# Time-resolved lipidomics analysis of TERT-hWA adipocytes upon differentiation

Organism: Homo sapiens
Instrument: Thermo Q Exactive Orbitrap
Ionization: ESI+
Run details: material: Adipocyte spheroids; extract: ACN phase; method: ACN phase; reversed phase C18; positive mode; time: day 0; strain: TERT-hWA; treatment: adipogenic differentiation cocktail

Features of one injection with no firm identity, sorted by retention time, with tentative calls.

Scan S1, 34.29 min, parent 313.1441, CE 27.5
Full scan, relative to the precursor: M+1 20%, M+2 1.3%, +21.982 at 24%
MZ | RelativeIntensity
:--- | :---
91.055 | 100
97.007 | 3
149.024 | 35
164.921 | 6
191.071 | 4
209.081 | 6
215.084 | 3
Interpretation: Likely Benzyl butyl phthalate, CCCCOC(=O)c1ccccc1C(=O)OCc1ccccc1 or a close isomer (C19H20O4, [M+H]+).
Candidates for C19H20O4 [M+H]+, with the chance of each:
  Benzyl butyl phthalate, CCCCOC(=O)c1ccccc1C(=O)OCc1ccccc1: 82%
  none of these: 18%

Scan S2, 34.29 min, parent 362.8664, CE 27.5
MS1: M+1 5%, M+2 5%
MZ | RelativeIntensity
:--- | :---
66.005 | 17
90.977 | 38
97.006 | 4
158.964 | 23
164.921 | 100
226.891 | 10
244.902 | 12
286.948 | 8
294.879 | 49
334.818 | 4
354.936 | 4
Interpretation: Reads as inorganic or metal-containing ion.

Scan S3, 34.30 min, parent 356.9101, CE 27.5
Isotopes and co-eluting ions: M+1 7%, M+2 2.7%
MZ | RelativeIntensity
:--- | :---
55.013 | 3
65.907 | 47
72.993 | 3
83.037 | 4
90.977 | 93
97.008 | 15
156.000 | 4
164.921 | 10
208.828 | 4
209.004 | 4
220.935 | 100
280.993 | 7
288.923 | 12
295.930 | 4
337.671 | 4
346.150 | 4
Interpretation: Reads as inorganic or metal-containing ion.

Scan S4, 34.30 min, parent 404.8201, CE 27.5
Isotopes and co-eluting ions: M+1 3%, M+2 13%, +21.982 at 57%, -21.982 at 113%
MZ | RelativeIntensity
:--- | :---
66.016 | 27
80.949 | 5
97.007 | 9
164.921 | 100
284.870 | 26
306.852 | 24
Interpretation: Reads as inorganic or metal-containing ion.

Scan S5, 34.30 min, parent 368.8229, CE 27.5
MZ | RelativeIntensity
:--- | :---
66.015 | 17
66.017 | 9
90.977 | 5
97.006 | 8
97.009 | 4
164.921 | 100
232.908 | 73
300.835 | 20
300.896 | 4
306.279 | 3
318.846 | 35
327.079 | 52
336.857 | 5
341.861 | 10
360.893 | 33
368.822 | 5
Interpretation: Reads as inorganic or metal-containing ion. The spectrum may be mixed.

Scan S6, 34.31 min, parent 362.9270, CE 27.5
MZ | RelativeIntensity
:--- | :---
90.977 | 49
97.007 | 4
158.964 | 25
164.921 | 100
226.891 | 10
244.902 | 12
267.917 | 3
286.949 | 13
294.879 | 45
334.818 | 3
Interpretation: Reads as inorganic or metal-containing ion. The spectrum may be mixed.

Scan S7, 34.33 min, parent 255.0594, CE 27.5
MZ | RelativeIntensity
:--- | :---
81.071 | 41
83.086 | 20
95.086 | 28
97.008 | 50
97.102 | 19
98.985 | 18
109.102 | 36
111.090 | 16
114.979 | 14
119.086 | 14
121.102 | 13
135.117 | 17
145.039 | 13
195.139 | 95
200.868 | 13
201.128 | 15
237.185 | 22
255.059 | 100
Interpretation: No formula scored well. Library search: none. The spectrum may be mixed.

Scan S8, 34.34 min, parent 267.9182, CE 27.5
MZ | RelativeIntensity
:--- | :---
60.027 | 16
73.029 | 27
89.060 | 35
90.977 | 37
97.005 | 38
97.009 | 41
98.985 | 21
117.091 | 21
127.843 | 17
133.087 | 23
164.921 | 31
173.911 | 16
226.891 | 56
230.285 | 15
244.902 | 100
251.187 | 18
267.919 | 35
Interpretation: Reads as inorganic or metal-containing ion. The spectrum may be mixed.

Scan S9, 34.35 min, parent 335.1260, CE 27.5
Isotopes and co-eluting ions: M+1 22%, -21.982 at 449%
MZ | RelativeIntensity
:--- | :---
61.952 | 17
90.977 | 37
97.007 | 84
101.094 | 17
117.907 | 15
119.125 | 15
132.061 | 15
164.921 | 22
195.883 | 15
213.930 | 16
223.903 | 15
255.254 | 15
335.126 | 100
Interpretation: The ion is C19H20NaO4+. This ion alone may not settle the call. Some main peaks are unassigned, so the spectrum may be mixed.

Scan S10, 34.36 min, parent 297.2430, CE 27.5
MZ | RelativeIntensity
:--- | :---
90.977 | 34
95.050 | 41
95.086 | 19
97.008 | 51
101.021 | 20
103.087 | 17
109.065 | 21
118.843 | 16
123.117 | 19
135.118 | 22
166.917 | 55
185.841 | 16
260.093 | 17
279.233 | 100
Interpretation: Losses from the precursor: H2O to 279.233. Tentatively the lipid FA 18:2;O (C18H32O3, [M+H]+). The spectrum may be mixed.

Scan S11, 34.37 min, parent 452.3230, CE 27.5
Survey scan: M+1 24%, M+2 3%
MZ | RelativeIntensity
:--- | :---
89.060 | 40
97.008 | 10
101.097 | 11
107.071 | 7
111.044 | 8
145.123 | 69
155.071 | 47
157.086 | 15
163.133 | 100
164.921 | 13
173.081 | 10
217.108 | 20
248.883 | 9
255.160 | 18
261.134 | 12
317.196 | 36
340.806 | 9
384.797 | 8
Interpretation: Tentatively Bis[2-(2-butoxyethoxy)ethyl] hexandioate, CCCCOCCOCCOC(=O)CCCCC(=O)OCCOCCOCCCC (C22H42O8, [M+NH4]+).
Candidates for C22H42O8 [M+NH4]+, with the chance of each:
  Bis[2-(2-butoxyethoxy)ethyl] hexandioate, CCCCOCCOCCOC(=O)CCCCC(=O)OCCOCCOCCCC: 68%
  none of these: 32%

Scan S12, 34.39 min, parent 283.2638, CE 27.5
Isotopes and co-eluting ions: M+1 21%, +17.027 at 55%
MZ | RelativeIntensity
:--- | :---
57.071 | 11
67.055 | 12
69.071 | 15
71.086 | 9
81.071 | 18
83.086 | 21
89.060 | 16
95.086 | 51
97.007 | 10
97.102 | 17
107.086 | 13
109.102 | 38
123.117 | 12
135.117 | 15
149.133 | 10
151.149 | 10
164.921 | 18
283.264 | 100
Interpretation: Likely formula C18H34O2 ([M+H]+, ion C18H35O2+).

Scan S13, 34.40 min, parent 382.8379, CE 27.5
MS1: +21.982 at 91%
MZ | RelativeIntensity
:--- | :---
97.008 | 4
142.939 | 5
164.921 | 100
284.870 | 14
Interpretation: Reads as inorganic or metal-containing ion.

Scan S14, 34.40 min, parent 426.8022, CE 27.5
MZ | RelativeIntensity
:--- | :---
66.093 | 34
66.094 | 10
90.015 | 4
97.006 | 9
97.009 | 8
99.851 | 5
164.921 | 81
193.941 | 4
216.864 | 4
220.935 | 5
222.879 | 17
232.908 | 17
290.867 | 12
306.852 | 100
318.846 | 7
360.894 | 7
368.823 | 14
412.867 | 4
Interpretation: Reads as inorganic or metal-containing ion. The spectrum may be mixed.

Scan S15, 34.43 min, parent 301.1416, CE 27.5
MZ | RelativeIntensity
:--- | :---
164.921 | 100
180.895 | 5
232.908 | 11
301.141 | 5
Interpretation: The ion is C16H22NaO4+. This ion alone may not settle the call. Some main peaks are unassigned, so the spectrum may be mixed. The spectrum may be mixed.

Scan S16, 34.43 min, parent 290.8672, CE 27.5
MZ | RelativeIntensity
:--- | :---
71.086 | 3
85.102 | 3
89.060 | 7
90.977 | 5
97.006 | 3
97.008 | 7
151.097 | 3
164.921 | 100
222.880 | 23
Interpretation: Reads as inorganic or metal-containing ion.

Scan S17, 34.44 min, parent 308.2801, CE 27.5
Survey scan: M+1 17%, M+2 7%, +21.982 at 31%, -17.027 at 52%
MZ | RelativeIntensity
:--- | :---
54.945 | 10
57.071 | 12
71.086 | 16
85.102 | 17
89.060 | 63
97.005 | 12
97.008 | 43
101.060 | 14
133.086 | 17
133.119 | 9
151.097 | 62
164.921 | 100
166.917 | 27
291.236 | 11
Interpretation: Likely formula C16H34O4 ([M+NH4]+, ion C16H38NO4+). Likely class: Organooxygen compounds.
Candidates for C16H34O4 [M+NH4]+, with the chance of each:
  2-[2-(2-decoxyethoxy)ethoxy]ethanol, CCCCCCCCCCOCCOCCOCCO: 21%
  2-[2-(2-decan-2-yloxyethoxy)ethoxy]ethanol, CCCCCCCCC(C)OCCOCCOCCO: 16%
  2-[2-[2-(3-methylnonoxy)ethoxy]ethoxy]ethanol, CCCCCCC(C)CCOCCOCCOCCO: 3%
  2-[2-(2-decan-3-yloxyethoxy)ethoxy]ethanol, CCCCCCCC(CC)OCCOCCOCCO: 3%
  none of these: 57%

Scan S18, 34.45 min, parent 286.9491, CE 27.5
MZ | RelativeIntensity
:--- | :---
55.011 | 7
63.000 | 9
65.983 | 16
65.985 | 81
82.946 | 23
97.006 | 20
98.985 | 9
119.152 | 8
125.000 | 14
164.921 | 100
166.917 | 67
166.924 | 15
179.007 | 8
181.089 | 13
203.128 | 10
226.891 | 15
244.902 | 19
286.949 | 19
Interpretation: Reads as inorganic or metal-containing ion. The spectrum may be mixed.

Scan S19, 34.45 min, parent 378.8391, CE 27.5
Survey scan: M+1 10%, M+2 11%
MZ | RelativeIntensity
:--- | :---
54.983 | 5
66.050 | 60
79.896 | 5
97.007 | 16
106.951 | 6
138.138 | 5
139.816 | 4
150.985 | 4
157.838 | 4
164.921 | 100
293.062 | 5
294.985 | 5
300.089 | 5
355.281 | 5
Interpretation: Reads as inorganic or metal-containing ion. This scan alone may not settle the call.

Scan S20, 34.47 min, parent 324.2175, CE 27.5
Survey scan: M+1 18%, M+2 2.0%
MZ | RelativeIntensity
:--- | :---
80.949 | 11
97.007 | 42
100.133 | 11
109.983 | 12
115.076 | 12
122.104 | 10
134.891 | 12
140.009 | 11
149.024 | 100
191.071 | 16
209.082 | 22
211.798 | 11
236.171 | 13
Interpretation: Tentative composition C18H30NO4+.

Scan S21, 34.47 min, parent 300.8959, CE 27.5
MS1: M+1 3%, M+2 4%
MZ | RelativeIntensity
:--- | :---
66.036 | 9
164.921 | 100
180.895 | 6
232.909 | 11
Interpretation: Reads as inorganic or metal-containing ion.

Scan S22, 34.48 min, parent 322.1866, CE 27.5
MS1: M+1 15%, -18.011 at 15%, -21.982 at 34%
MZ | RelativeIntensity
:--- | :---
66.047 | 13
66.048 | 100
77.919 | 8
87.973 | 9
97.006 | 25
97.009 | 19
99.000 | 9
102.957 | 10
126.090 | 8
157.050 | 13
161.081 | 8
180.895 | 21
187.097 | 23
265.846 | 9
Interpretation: Small ions: 161.081 C7H13O4+. No formula scored well. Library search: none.

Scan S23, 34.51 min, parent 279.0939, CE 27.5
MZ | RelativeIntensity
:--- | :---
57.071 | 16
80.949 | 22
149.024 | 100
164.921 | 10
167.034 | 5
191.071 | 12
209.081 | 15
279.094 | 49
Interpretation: Tentative composition C18H16OP+. Some main peaks are unassigned, so the spectrum may be mixed. The spectrum may be mixed.

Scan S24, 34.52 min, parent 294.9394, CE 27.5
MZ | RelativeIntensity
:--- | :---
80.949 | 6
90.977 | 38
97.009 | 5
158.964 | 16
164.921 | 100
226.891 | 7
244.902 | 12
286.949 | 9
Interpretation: Reads as inorganic or metal-containing ion. This scan alone may not settle the call. The spectrum may be mixed.

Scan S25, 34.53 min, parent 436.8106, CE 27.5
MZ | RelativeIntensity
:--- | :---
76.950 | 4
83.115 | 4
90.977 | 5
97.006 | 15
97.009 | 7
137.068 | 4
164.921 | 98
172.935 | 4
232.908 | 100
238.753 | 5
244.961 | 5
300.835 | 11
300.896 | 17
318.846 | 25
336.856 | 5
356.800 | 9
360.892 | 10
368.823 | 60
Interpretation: Reads as inorganic or metal-containing ion. The spectrum may be mixed.
